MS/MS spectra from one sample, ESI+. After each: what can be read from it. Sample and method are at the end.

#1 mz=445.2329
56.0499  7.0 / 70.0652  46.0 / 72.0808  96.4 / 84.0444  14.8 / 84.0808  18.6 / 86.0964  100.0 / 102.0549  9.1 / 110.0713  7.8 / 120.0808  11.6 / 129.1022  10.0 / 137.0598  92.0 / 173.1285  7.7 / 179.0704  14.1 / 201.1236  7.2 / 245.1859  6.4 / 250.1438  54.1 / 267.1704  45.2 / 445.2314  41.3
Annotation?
Tentatively JBIR-94, COc1cc(CCC(=O)NCCCCNC(=O)CCc2ccc(O)c(OC)c2)ccc1O (C24H32N2O6, [M+H]+). Class: Phenols. Estimated probability 0.60. tR 2.5 min.
Annotated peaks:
  56.0499 C3H6N+
  70.0652 C4H8N+
  72.0808 C4H10N+
  84.0444 C4H6NO+
  84.0808 C5H10N+
  86.0964 C5H12N+
  102.0549 C4H8NO2+
  120.0808 C8H10N+
  129.1022 C6H13N2O+
  137.0598 C8H9O2+
  173.1285 C8H17N2O2+
  179.0704 C10H11O3+
  201.1236 C9H17N2O3+
  245.1859 C12H25N2O3+
  250.1438 C14H20NO3+
  267.1704 C14H23N2O3+
  445.2314 C24H33N2O6+ precursor
Ranked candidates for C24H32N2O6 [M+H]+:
  0.60 JBIR-94, COc1cc(CCC(=O)NCCCCNC(=O)CCc2ccc(O)c(OC)c2)ccc1O
  0.03 COc1ccc(CCC(=O)NCCCCNC(=O)CCc2ccc(OC)c(O)c2)cc1O (in silico)
  0.37 none of these

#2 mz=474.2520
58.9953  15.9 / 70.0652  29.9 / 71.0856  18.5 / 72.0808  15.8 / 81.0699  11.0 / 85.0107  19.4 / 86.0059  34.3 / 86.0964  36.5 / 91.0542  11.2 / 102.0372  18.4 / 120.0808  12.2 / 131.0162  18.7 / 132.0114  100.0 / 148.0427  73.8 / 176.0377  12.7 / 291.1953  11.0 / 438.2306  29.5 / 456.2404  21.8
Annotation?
Likely formula C23H39NO7S ([M+H]+, ion C23H40NO7S+). Estimated probability 0.72. tR 2.6 min.
Annotated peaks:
  58.9953 C2H3S+
  70.0652 C4H8N+
  71.0856 C5H11+
  72.0808 C4H10N+
  81.0699 C6H9+
  85.0107 C4H5S+
  86.0059 C3H4NS+
  86.0964 C5H12N+
  91.0542 C7H7+
  102.0372 C4H8NS+
  120.0808 C8H10N+
  131.0162 C5H7O2S+
  132.0114 C4H6NO2S+
  148.0427 C5H10NO2S+
  176.0377 C6H10NO3S+
  291.1953 C18H27O3+
  438.2306 C23H36NO5S+ loss of 2 H2O
  456.2404 C23H38NO6S+ loss of H2O

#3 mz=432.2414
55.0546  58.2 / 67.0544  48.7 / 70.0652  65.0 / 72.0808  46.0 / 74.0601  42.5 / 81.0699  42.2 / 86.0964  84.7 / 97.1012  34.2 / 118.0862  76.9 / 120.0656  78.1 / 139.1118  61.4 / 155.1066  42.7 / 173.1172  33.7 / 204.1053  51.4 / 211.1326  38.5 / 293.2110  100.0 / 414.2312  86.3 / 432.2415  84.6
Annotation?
Tentative composition C21H38NO6S+. This scan alone may not settle the call. Estimated probability 0.76. tR 2.6 min.
Annotated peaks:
  55.0546 C4H7+
  67.0544 C5H7+
  70.0652 C4H8N+
  72.0808 C4H10N+
  74.0601 C3H8NO+
  81.0699 C6H9+
  86.0964 C5H12N+
  97.1012 C7H13+
  118.0862 C5H12NO2+
  120.0656 C4H10NO3+
  139.1118 C9H15O+
  155.1066 C9H15O2+
  173.1172 C9H17O3+
  204.1053 C9H18NO2S+
  211.1326 C12H19O3+
  293.2110 C18H29O3+
  414.2312 C21H36NO5S+ loss of H2O
  432.2415 C21H38NO6S+ precursor

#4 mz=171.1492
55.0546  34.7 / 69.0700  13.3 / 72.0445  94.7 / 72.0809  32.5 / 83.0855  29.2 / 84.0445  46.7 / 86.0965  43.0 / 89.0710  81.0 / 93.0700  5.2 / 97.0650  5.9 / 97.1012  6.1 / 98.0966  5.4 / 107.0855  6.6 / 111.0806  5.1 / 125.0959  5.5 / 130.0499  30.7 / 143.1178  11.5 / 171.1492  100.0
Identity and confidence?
Likely formula C9H18N2O ([M+H]+, ion C9H19N2O+). Estimated probability 0.77. tR 2.6 min.
Annotated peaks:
  55.0546 C4H7+
  69.0700 C5H9+
  72.0445 C3H6NO+ loss of C6H13N
  72.0809 C4H10N+ loss of C5H9NO
  83.0855 C6H11+ loss of C3H8N2O
  84.0445 C4H6NO+ loss of C5H13N
  86.0965 C5H12N+ loss of C4H7NO
  89.0710 C3H9N2O+ loss of C6H10
  93.0700 C7H9+ loss of C2H10N2O
  97.0650 C6H9O+ loss of C3H10N2
  97.1012 C7H13+ loss of C2H6N2O
  98.0966 C6H12N+ loss of C3H7NO
  107.0855 C8H11+ loss of CH8N2O
  111.0806 C7H11O+ loss of C2H8N2
  125.0959 C8H13O+ loss of CH6N2
  143.1178 C7H15N2O+ loss of C2H4
  171.1492 C9H19N2O+ precursor
Ranked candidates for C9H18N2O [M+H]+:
  0.41 3-Cyclohexyl-1,1-dimethylurea, CN(C)C(=O)NC1CCCCC1
  0.59 none of these

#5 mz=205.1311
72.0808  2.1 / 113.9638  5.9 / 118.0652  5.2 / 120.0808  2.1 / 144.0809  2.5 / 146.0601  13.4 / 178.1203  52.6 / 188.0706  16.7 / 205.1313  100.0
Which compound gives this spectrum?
Tentative composition C10H18N2NaO+. Estimated probability 0.77. tR 2.6 min.
Annotated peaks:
  72.0808 C4H10N+
  118.0652 C8H8N+ loss of C2H10NNaO
  120.0808 C8H10N+ loss of C2H8NNaO
  178.1203 C9H17NNaO+ loss of HCN
  205.1313 C10H18N2NaO+ precursor

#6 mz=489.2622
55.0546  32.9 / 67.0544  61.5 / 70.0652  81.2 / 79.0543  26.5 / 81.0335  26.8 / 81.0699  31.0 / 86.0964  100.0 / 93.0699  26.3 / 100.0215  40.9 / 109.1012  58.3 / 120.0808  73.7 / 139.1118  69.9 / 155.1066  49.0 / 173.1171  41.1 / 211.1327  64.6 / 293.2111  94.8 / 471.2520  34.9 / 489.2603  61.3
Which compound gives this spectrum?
Tentative composition C23H41N2O7S+. This ion alone may not settle the call. Estimated probability 0.61. tR 2.6 min.
Annotated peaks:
  55.0546 C4H7+
  67.0544 C5H7+
  70.0652 C4H8N+
  79.0543 C6H7+
  81.0335 C5H5O+
  81.0699 C6H9+
  86.0964 C5H12N+
  93.0699 C7H9+
  100.0215 C4H6NS+
  109.1012 C8H13+
  120.0808 C8H10N+
  139.1118 C9H15O+
  155.1066 C9H15O2+
  173.1171 C9H17O3+
  211.1327 C12H19O3+
  293.2111 C18H29O3+
  471.2520 C23H39N2O6S+ loss of H2O
  489.2603 C23H41N2O7S+ precursor

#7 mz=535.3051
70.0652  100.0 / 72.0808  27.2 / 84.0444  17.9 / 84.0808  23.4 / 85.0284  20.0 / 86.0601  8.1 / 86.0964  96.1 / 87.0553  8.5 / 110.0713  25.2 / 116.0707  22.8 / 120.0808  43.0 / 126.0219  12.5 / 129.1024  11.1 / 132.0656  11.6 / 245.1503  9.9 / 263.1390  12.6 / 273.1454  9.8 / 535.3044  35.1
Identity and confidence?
Likely formula C25H46N2O8S ([M+H]+, ion C25H47N2O8S+). This scan alone may not settle the call. Estimated probability 0.76. tR 2.6 min.
Annotated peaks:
  70.0652 C4H8N+
  72.0808 C4H10N+
  84.0444 C4H6NO+
  84.0808 C5H10N+
  85.0284 C4H5O2+
  86.0601 C4H8NO+
  86.0964 C5H12N+
  87.0553 C3H7N2O+
  116.0707 C5H10NO2+
  120.0808 C8H10N+
  126.0219 C2H8NO3S+
  129.1024 C6H13N2O+
  132.0656 C5H10NO3+
  245.1503 C11H21N2O4+
  263.1390 C14H19N2O3+
  273.1454 C12H21N2O5+
  535.3044 C25H47N2O8S+ precursor
Ranked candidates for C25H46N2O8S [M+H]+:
  0.13 C[N+](C)(C)CC(CC(=O)[O-])OC(=O)CCCCCCCC=CCCCCCC(=O)NCCS(=O)(=O)O (in silico)
  0.87 none of these

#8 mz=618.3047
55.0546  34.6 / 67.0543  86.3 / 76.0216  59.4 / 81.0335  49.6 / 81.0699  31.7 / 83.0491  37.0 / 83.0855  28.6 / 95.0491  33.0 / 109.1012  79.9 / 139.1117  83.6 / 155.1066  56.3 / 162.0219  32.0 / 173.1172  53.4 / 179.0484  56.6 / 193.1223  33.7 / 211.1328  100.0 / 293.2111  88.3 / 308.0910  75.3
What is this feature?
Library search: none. Formula candidates: C28H48N3O10S+ (score 0.17, explains 100%); C36H44NO8+ (score 0.10, explains 91%). Low-mass fragments fit 173.1172 C9H17O3+, 155.1066 C9H15O2+, 139.1117 C9H15O+, 109.1012 C8H13+, 95.0491 C6H7O+, 83.0855 C6H11+, 83.0491 C5H7O+, 81.0699 C6H9+, 81.0335 C5H5O+, 67.0543 C5H7+, 55.0546 C4H7+. tR 2.6 min.

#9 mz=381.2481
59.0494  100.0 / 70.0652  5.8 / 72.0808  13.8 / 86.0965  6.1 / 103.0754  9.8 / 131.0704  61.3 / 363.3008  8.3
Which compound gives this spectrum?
Tentative composition C18H37O8+. Estimated probability 0.55. tR 2.6 min.
Annotated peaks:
  59.0494 C3H7O+
  103.0754 C5H11O2+
  131.0704 C6H11O3+
Ranked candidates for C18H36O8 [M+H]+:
  0.12 CC(O)COC(C)COC(C)COC(C)C(=O)OC(C)COC(C)CO
  0.08 CC(O)COC(C)COC(C)COC(C)COC(C)COC(C)C(=O)O (in silico)
  0.80 none of these

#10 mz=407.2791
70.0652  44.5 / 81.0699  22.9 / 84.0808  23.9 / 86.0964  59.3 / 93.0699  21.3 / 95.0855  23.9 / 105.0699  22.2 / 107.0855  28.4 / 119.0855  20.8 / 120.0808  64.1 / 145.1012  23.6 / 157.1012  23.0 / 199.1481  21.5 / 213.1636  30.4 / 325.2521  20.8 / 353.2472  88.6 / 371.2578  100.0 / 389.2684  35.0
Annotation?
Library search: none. No formula scored well. Losses from the precursor: H2O to 389.2684, 2 H2O to 371.2578, 3 H2O to 353.2472. Low-mass fragments fit 157.1012 C12H13+, 145.1012 C11H13+, 120.0808 C8H10N+, 119.0855 C9H11+, 107.0855 C8H11+, 105.0699 C8H9+, 95.0855 C7H11+, 93.0699 C7H9+, 86.0964 C5H12N+, 84.0808 C5H10N+, 81.0699 C6H9+, 70.0652 C4H8N+. Commonly read as 120.0808 (phenylalanine immonium), 86.0964 (leucine or isoleucine immonium), 84.0808 (lysine or pipecolate immonium), though other structures fit. tR 2.6 min.

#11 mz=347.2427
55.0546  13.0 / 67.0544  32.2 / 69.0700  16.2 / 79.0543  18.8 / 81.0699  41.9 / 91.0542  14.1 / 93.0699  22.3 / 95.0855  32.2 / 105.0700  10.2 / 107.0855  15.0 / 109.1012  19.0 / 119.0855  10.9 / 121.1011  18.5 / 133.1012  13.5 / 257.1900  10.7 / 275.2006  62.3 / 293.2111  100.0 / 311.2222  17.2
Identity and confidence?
Likely formula C18H34O6 ([M+H]+, ion C18H35O6+). Estimated probability 0.98. tR 2.6 min.
Annotated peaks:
  55.0546 C4H7+
  67.0544 C5H7+
  69.0700 C5H9+
  79.0543 C6H7+
  81.0699 C6H9+
  91.0542 C7H7+
  93.0699 C7H9+
  95.0855 C7H11+
  105.0700 C8H9+
  107.0855 C8H11+
  109.1012 C8H13+
  119.0855 C9H11+
  121.1011 C9H13+
  133.1012 C10H13+
  257.1900 C18H25O+ loss of H10O5
  275.2006 C18H27O2+ loss of H8O4
  293.2111 C18H29O3+ loss of 3 H2O
  311.2222 C18H31O4+ loss of 2 H2O
Ranked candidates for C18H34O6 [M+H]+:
  0.30 Phloionic acid, O=C(O)CCCCCCCC(O)C(O)CCCCCCCC(=O)O
  0.70 none of these

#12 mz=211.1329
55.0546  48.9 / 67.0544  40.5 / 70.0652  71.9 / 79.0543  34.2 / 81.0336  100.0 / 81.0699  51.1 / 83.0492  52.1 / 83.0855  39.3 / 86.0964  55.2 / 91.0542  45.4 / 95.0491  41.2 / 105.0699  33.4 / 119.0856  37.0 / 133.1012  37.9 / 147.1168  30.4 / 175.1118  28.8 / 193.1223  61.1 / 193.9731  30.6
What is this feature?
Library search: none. No formula scored well. Losses from the precursor: H2O to 193.1223, 2 H2O to 175.1118, CH2O2 + H2O to 147.1168. Low-mass fragments fit 147.1168 C11H15+, 133.1012 C10H13+, 119.0856 C9H11+, 105.0699 C8H9+, 95.0491 C6H7O+, 91.0542 C7H7+, 86.0964 C5H12N+, 83.0855 C6H11+, 83.0492 C5H7O+, 81.0699 C6H9+, 81.0336 C5H5O+, 79.0543 C6H7+, 67.0544 C5H7+, 55.0546 C4H7+. Commonly read as 91.0542 (benzyl or tropylium), 86.0964 (leucine or isoleucine immonium), though other structures fit. tR 2.7 min.

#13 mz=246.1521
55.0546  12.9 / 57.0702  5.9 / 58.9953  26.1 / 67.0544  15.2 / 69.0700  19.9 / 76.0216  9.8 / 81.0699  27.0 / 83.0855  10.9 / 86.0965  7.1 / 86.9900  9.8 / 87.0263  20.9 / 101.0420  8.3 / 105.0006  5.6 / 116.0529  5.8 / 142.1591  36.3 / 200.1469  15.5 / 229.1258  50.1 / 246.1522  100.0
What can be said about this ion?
Tentatively 2-octyl-1,3-thiazolidine-4-carboxylic acid, CCCCCCCCC1NC(C(=O)O)CS1 (C12H23NO2S, [M+H]+). Class: Carboxylic acids and derivatives. Estimated probability 0.70. tR 2.7 min.
Annotated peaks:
  55.0546 C4H7+
  57.0702 C4H9+
  58.9953 C2H3S+
  67.0544 C5H7+
  69.0700 C5H9+
  76.0216 C2H6NS+
  81.0699 C6H9+
  83.0855 C6H11+
  86.0965 C5H12N+
  86.9900 C3H3OS+
  87.0263 C4H7S+
  101.0420 C5H9S+
  105.0006 C3H5O2S+
  116.0529 C5H10NS+
  142.1591 C9H20N+
  200.1469 C11H22NS+ loss of CH2O2
  229.1258 C12H21O2S+ loss of NH3
  246.1522 C12H24NO2S+ precursor
Ranked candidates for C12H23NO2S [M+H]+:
  0.70 2-octyl-1,3-thiazolidine-4-carboxylic acid, CCCCCCCCC1NC(C(=O)O)CS1
  0.30 none of these

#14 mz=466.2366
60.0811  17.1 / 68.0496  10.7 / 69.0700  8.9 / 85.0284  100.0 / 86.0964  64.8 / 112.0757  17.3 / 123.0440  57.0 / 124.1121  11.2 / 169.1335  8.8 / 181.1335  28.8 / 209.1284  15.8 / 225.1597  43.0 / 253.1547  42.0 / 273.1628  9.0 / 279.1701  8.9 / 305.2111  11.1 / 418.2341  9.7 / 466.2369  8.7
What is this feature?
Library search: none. Formula candidates: C23H36N3O5S+ (score 0.51, explains 100%). The first would be C23H35N3O5S as [M+H]+. Under C23H36N3O5S+: assigned ions: 418.2341 C22H32N3O5+, 305.2111 C19H29O3+, 279.1701 C15H23N2O3+, 253.1547 C13H21N2O3+, 225.1597 C12H21N2O2+, 209.1284 C11H17N2O2+, 181.1335 C10H17N2O+, 169.1335 C9H17N2O+, 124.1121 C8H14N+, 123.0440 C7H7O2+, 112.0757 C6H10NO+, 86.0964 C5H12N+, 85.0284 C4H5O2+, 69.0700 C5H9+, 68.0496 C4H6N+, 60.0811 C3H10N+. tR 2.7 min.

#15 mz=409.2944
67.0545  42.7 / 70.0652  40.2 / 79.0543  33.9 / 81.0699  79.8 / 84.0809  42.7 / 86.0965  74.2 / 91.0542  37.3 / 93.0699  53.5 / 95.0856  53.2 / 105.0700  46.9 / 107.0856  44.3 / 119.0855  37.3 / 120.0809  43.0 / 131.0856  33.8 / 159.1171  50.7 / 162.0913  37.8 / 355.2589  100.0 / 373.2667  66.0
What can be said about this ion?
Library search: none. No formula scored well. Low-mass fragments fit 159.1171 C12H15+, 131.0856 C10H11+, 120.0809 C8H10N+, 119.0855 C9H11+, 107.0856 C8H11+, 105.0700 C8H9+, 95.0856 C7H11+, 93.0699 C7H9+, 91.0542 C7H7+, 86.0965 C5H12N+, 84.0809 C5H10N+, 81.0699 C6H9+, 79.0543 C6H7+, 70.0652 C4H8N+, 67.0545 C5H7+. Commonly read as 120.0809 (phenylalanine immonium), 91.0542 (benzyl or tropylium), 86.0965 (leucine or isoleucine immonium), though other structures fit. tR 2.7 min.

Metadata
Species: Mus musculus
Instrument: Q Exactive
Treatment: uninfected control
Method: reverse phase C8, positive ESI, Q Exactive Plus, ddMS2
Health: healthy
Time: 89 days post infection
Material: cecum tissue
Dataset: Mice GIMap Large-Intestine Positive
